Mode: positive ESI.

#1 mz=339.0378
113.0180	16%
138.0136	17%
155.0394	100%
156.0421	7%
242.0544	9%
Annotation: Tentatively NC(N)=Nc1nc(CSCCC(=O)NS(N)(=O)=O)cs1 (C8H14N6O3S3, [M+H]+). Likely class: Azoles. Confidence 0.66. tR 0.9 min.
Chance of each structure for C8H14N6O3S3 [M+H]+: NC(N)=Nc1nc(CSCCC(=O)NS(N)(=O)=O)cs1: 66%; NC(N)=Nc1nc(CSCCC(N)=NS(=O)(=O)O)cs1: 14%; other: 20%
Fragment ions: 242.0544: C8H12N5S2+ loss of H3NO3S; 155.0394: C5H7N4S+; 113.0180: C4H5N2S+

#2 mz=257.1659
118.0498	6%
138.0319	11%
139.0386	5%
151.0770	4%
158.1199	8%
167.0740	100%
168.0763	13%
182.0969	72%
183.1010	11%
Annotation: Tentative formulas, best first: C16H21N2O+ (score 0.54, explains 38%). Top candidate: [M+H]+ of C16H20N2O. tR 1.5 min.

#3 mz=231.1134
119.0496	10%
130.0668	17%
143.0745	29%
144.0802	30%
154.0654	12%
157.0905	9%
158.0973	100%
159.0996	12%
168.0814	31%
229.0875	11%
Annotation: [M+H]+ of C13H14N2O2, probably Tetrahydroharman-3-carboxylic acid, CC1NC(C(=O)O)Cc2c1[nH]c1ccccc21. Likely class: Harmala alkaloids. A better scan would help confirm this. Confidence 0.80. tR 1.6 min.
Chance of each structure for C13H14N2O2 [M+H]+: Tetrahydroharman-3-carboxylic acid, CC1NC(C(=O)O)Cc2c1[nH]c1ccccc21: 80%; other: 20%
Fragment ions: 168.0814: C12H10N+ loss of CH5NO2; 158.0973: C11H12N+ loss of C2H3NO2; 154.0654: C11H8N+ loss of C2H7NO2; 119.0496: C8H7O+

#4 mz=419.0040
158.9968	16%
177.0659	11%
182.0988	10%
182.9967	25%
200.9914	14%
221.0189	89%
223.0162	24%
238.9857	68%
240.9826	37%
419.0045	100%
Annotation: [M+Na]+ of C12H19Cl3O8; probably Sucralose, OCC1OC(OC2(CCl)OC(CCl)C(O)C2O)C(O)C(O)C1Cl or a near isomer. Likely class: Organooxygen compounds. Confidence 0.85. tR 2.5 min.
Chance of each structure for C12H19Cl3O8 [M+Na]+: Sucralose, OCC1OC(OC2(CCl)OC(CCl)C(O)C2O)C(O)C(O)C1Cl: 27%; OCC1OC(CCl)(OC2OC(CCl)C(Cl)C(O)C2O)C(O)C1O: 18%; OC1C(CCl)OC(OC2(CCl)OC(CCl)C(O)C2O)C(O)C1O: 17%; OCC1(OC2OC(CCl)C(Cl)C(O)C2O)OC(CCl)C(O)C1O: 15%; CC1(OC2OC(CO)C(Cl)C(O)C2O)OC(C(Cl)Cl)C(O)C1O: 8%; other: 15%
Fragment ions: 419.0045: C12H19Cl3NaO8+ precursor; 240.9826: C11H7Cl2O2+; 238.9857: C6H10Cl2NaO4+; 223.0162: C11H8ClO3+; 221.0189: C6H11ClNaO5+

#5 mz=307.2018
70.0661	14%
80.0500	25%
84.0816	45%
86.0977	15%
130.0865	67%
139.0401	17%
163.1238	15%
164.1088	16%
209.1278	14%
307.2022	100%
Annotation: Best ion formula, uncertain: C17H27N2O3+. Confidence 0.56. tR 2.6 min.
Fragment ions: 307.2022: C17H27N2O3+ precursor; 163.1238: C10H15N2+; 139.0401: C7H7O3+; 130.0865: C6H12NO2+; 86.0977: C5H12N+; 84.0816: C5H10N+; 80.0500: C5H6N+; 70.0661: C4H8N+

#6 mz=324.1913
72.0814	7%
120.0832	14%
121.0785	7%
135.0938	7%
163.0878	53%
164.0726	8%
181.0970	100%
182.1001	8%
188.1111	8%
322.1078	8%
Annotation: Best ion formula, uncertain: C16H26N3O4+. A better scan would help confirm this. Confidence 0.70. tR 2.7 min.
Fragment ions: 181.0970: C9H13N2O2+; 163.0878: C9H11N2O+; 72.0814: C4H10N+

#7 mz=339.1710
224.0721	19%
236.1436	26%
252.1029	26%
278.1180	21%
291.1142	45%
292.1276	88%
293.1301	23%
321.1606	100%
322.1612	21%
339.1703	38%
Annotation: Ion C20H23N2O3+, likely [M+H]+ of C20H22N2O3; structure open. Confidence 0.81. tR 2.7 min.
Fragment ions: 339.1703: C20H23N2O3+ precursor; 321.1606: C20H21N2O2+ loss of H2O; 291.1142: C18H15N2O2+ loss of C2H8O; 278.1180: C18H16NO2+ loss of C2H7NO; 252.1029: C16H14NO2+ loss of C4H9NO; 236.1436: C17H18N+; 224.0721: C14H10NO2+

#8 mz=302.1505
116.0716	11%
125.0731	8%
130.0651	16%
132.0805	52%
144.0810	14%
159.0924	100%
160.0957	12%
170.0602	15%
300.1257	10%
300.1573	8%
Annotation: [M+H]+ of C16H19N3O3; probably trp-pro, NC(Cc1c[nH]c2ccccc12)C(=O)N1CCCC1C(=O)O or a near isomer. Likely class: Carboxylic acids and derivatives. Confidence 0.81. tR 2.7 min.
Chance of each structure for C16H19N3O3 [M+H]+: trp-pro, NC(Cc1c[nH]c2ccccc12)C(=O)N1CCCC1C(=O)O: 81%; other: 19%
Fragment ions: 170.0602: C11H8NO+; 159.0924: C10H11N2+; 144.0810: C10H10N+; 132.0805: C9H10N+; 130.0651: C9H8N+; 116.0716: C5H10NO2+

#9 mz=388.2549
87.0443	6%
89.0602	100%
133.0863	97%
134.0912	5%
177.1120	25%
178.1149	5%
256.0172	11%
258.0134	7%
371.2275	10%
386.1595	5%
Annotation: [M+NH4]+ of C16H34O9, probably Octaethylene glycol, OCCOCCOCCOCCOCCOCCOCCOCCO. Likely class: Organooxygen compounds. Confidence 0.87. tR 2.8 min.
Chance of each structure for C16H34O9 [M+NH4]+: Octaethylene glycol, OCCOCCOCCOCCOCCOCCOCCOCCO: 87%; other: 13%
Fragment ions: 371.2275: C16H35O9+ loss of NH3; 177.1120: C8H17O4+ from *CCOCCOCCOCCO; 133.0863: C6H13O3+ from *CCOCCOCCO; 89.0602: C4H9O2+ from *CCOCCO; 87.0443: C4H7O2+

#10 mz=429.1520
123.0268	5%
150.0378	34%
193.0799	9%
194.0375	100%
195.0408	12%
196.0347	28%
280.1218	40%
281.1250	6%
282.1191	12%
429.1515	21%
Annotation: Tentatively CSc1ccccc1C(=N)N1CCN(CCc2cc3c(cc2Cl)NC(=O)C3)CC1 (C22H25ClN4OS, [M+H]+). Likely class: Indoles and derivatives. Confidence 0.64. tR 2.9 min.
Chance of each structure for C22H25ClN4OS [M+H]+: CSc1ccccc1C(=N)N1CCN(CCc2cc3c(cc2Cl)NC(=O)C3)CC1: 64%; other: 36%
Fragment ions: 429.1515: C22H26ClN4OS+ precursor; 280.1218: C14H19ClN3O+; 196.0347: C13H8S+•; 194.0375: C10H9ClNO+; 193.0799: C10H13N2S+; 150.0378: C8H8NS+; 123.0268: C7H7S+

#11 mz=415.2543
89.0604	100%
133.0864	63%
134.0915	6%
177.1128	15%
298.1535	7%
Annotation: [M+H]+ of C18H38O10, probably Nonaethylene glycol, OCCOCCOCCOCCOCCOCCOCCOCCOCCO. Likely class: Organooxygen compounds. A better scan would help confirm this. Confidence 0.90. tR 3.0 min.
Chance of each structure for C18H38O10 [M+H]+: Nonaethylene glycol, OCCOCCOCCOCCOCCOCCOCCOCCOCCO: 90%; other: 10%
Fragment ions: 177.1128: C8H17O4+ from *CCOCCOCCOCCO; 133.0864: C6H13O3+ from *CCOCCOCCO; 89.0604: C4H9O2+ from *CCOCCO

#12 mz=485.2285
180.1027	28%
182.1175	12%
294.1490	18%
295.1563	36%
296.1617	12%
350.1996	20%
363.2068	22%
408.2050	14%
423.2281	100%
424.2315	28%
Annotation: Tentative formulas, best first: C24H34N2NaO7+ (score 0.11, explains 93%). tR 3.0 min.

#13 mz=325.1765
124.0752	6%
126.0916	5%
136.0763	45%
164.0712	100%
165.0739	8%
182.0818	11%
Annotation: Best ion formula, uncertain: C16H25N2O5+. This spectrum alone may not be enough to confirm it. Confidence 0.72. tR 3.1 min.
Fragment ions: 182.0818: C9H12NO3+; 164.0712: C9H10NO2+; 136.0763: C8H10NO+; 126.0916: C7H12NO+; 124.0752: C7H10NO+

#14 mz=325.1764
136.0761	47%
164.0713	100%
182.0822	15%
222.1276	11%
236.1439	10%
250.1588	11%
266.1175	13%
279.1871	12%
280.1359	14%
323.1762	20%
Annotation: Best ion formula, uncertain: C16H25N2O5+. This spectrum alone may not be enough to confirm it. Confidence 0.71. tR 3.2 min.
Fragment ions: 182.0822: C9H12NO3+; 164.0713: C9H10NO2+; 136.0761: C8H10NO+

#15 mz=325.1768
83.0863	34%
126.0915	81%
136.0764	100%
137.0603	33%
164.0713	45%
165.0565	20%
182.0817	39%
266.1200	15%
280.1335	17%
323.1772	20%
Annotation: Best ion formula, uncertain: C16H25N2O5+. This spectrum alone may not be enough to confirm it. Confidence 0.65. tR 3.2 min.
Fragment ions: 182.0817: C9H12NO3+; 164.0713: C9H10NO2+; 137.0603: C8H9O2+; 136.0764: C8H10NO+; 126.0915: C7H12NO+; 83.0863: C6H11+

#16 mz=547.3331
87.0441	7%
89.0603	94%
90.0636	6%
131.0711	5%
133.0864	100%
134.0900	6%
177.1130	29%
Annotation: [M+H]+ of C24H50O13, probably dodecaethylene glycol, OCCOCCOCCOCCOCCOCCOCCOCCOCCOCCOCCOCCO. Likely class: Organooxygen compounds. Confidence 0.83. tR 3.3 min.
Chance of each structure for C24H50O13 [M+H]+: dodecaethylene glycol, OCCOCCOCCOCCOCCOCCOCCOCCOCCOCCOCCOCCO: 83%; other: 17%
Fragment ions: 177.1130: C8H17O4+ from *CCOCCOCCOCCO; 133.0864: C6H13O3+ from *CCOCCOCCO; 131.0711: C6H11O3+; 89.0603: C4H9O2+ from *CCOCCO; 87.0441: C4H7O2+

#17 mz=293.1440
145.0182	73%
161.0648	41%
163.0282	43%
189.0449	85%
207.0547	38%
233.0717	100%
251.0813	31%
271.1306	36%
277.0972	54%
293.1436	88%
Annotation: Probably not a sample metabolite as such: calcium adduct ion, CaC15H25O3+. Confidence 0.55. tR 3.3 min.

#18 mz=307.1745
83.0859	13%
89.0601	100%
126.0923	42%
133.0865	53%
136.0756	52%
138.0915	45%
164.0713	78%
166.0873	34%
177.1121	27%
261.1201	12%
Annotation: Low-mass fragments fit 133.0865 C6H13O3+, 126.0923 C7H12NO+, 89.0601 C4H9O2+, 83.0859 C6H11+. tR 3.4 min.

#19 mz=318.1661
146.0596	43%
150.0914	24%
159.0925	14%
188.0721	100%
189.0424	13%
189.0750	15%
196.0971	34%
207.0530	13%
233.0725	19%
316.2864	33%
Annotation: Best ion formula, uncertain: C13H24N3O6+. This spectrum alone may not be enough to confirm it. Confidence 0.63. tR 3.4 min.
Fragment ions: 207.0530: C10H9NO4+•; 196.0971: C10H14NO3+; 189.0424: C10H7NO3+•; 188.0721: C11H10NO2+; 159.0925: C10H11N2+; 150.0914: C9H12NO+; 146.0596: C9H8NO+

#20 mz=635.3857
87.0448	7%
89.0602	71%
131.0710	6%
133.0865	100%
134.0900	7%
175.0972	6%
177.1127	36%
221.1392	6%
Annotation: [M+H]+ of C28H58O15, probably HO-PEG14-OH, OCCOCCOCCOCCOCCOCCOCCOCCOCCOCCOCCOCCOCCOCCO. Likely class: Organooxygen compounds. Confidence 0.82. tR 3.5 min.
Chance of each structure for C28H58O15 [M+H]+: HO-PEG14-OH, OCCOCCOCCOCCOCCOCCOCCOCCOCCOCCOCCOCCOCCOCCO: 82%; other: 18%
Fragment ions: 221.1392: C10H21O5+ from *CCOCCOCCOCCOCCO; 177.1127: C8H17O4+ from *CCOCCOCCOCCO; 175.0972: C8H15O4+; 133.0865: C6H13O3+ from *CCOCCOCCO; 131.0710: C6H11O3+; 89.0602: C4H9O2+ from *CCOCCO; 87.0448: C4H7O2+

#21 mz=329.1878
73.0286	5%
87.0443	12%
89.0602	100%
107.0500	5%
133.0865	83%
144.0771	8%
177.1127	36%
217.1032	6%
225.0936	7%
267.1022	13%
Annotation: Low-mass fragments fit 133.0865 C6H13O3+, 107.0500 C7H7O+, 89.0602 C4H9O2+, 87.0443 C4H7O2+, 73.0286 C3H5O2+. Tentative formulas, best first: C17H30O4P+ (score 0.15, explains 51%). tR 3.5 min.

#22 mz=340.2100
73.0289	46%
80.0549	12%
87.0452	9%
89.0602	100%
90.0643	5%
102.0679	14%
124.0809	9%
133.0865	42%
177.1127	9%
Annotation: Low-mass fragments fit 133.0865 C6H13O3+, 89.0602 C4H9O2+, 87.0452 C4H7O2+, 73.0289 C3H5O2+. tR 3.5 min.

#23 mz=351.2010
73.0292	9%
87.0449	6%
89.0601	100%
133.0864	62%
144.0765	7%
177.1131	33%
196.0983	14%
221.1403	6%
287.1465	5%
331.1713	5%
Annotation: Low-mass fragments fit 144.0765 C5H10N3O2+, 89.0601 C4H9O2+, 87.0449 C4H7O2+, 73.0292 C3H5O2+. Tentative formulas, best first: C16H31O8+ (score 0.21, explains 50%). tR 3.5 min.

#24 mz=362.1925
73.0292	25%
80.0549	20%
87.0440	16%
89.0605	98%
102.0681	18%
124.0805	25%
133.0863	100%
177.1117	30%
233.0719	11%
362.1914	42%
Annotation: Low-mass fragments fit 89.0605 C4H9O2+, 87.0440 C4H7O2+, 73.0292 C3H5O2+. Tentative formulas, best first: C15H28N3O7+ (score 0.11, explains 59%). tR 3.6 min.

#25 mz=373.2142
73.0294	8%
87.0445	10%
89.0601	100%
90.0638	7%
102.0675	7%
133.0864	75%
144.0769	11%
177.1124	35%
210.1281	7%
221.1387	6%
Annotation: Probably not a sample metabolite as such: magnesium adduct ion, MgC17H35NO4S+. Confidence 0.54. tR 3.6 min.

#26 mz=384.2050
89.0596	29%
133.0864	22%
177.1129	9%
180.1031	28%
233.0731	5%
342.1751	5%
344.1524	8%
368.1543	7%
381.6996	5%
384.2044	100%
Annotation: Best ion formula, uncertain: C23H27N3NaO+. A better scan would help confirm this. tR 3.6 min.

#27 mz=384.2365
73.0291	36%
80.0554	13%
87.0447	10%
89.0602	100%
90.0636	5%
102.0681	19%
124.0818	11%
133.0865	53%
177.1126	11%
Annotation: Low-mass fragments fit 133.0865 C6H13O3+, 89.0602 C4H9O2+, 87.0447 C4H7O2+, 73.0291 C3H5O2+. Tentative formulas, best first: C18H35NNaO6+ (score 0.08, explains 68%). tR 3.7 min.

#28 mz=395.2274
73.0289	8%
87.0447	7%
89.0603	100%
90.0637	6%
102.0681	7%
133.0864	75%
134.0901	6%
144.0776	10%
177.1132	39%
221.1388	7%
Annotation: Probably not a sample metabolite as such: magnesium adduct ion, MgC18H33N3O5+. Confidence 0.52. tR 3.7 min.

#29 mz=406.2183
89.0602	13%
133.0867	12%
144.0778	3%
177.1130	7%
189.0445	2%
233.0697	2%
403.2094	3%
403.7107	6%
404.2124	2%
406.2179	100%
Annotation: Low-mass fragments fit 133.0867 C6H13O3+, 89.0602 C4H9O2+. tR 3.7 min.

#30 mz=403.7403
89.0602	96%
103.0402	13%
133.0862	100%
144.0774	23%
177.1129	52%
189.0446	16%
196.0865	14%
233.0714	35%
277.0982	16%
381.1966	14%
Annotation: Low-mass fragments fit 103.0402 C4H7O3+, 89.0602 C4H9O2+. tR 3.7 min.

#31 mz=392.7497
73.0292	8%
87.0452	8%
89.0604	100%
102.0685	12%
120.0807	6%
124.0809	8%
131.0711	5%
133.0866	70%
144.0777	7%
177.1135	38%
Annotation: Low-mass fragments fit 133.0866 C6H13O3+, 120.0807 C8H10N+, 89.0604 C4H9O2+, 87.0452 C4H7O2+, 73.0292 C3H5O2+. tR 3.7 min.

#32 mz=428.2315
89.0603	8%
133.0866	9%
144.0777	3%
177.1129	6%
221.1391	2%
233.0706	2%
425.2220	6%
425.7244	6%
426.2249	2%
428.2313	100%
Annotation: Low-mass fragments fit 133.0866 C6H13O3+, 89.0603 C4H9O2+. tR 3.7 min.

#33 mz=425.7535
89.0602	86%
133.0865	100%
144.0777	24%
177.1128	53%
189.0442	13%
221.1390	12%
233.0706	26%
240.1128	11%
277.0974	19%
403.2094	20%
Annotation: Low-mass fragments fit 133.0865 C6H13O3+, 89.0602 C4H9O2+. tR 3.7 min.

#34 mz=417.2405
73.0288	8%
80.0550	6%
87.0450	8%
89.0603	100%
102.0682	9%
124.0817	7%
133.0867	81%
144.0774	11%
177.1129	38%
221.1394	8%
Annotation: Probably not a sample metabolite as such: magnesium adduct ion, MgC13H37N4O9+. Confidence 0.59. tR 3.7 min.

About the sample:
Source: Homo sapiens
Mass spectrometer: maXis
Preparation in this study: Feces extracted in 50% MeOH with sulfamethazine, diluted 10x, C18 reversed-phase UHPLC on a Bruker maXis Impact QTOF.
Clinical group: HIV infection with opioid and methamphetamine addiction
Material: feces
Extract: 50% methanol
Method: C18 RP-UHPLC, Bruker maXis Impact
Treatment: no buffer
Data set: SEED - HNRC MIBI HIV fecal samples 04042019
